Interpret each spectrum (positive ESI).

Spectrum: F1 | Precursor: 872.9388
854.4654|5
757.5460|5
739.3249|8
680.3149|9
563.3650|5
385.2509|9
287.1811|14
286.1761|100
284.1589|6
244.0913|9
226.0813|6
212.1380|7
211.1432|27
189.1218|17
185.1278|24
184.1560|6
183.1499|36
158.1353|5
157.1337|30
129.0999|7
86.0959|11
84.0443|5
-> Low-mass fragments fit 157.1337 C8H17N2O+, 86.0959 C5H12N+, 84.0443 C4H6NO+. It comes off at 222 s.

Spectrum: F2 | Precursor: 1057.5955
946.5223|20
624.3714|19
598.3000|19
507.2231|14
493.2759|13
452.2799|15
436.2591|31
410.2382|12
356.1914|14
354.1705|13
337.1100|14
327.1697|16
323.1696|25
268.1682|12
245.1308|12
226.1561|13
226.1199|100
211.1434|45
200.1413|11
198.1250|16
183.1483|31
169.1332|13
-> Low-mass fragments fit 169.1332 C9H17N2O+. It comes off at 299 s.

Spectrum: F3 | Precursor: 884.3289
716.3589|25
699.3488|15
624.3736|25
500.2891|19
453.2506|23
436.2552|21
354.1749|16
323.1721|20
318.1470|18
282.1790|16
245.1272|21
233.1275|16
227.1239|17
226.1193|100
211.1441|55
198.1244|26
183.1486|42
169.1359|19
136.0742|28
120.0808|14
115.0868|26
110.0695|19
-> Low-mass fragments fit 120.0808 C8H10N+, 115.0868 C5H11N2O+. It comes off at 301 s.

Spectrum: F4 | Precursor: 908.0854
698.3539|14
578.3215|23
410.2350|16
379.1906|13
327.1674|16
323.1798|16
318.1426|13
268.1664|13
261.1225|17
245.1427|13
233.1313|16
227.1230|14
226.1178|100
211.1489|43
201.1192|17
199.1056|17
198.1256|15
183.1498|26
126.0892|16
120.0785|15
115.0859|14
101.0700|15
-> Low-mass fragments fit 115.0859 C5H11N2O+, 101.0700 C4H9N2O+. It comes off at 305 s.

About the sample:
Organism or sample type: Homo sapiens
Acquired on: maXis
Run details: clinical group: healthy; method: positive ESI, C18 RP-UPLC, maXis Impact, 5 uL injection; material: breast milk; extract: methanol-water (4:1)
Accession: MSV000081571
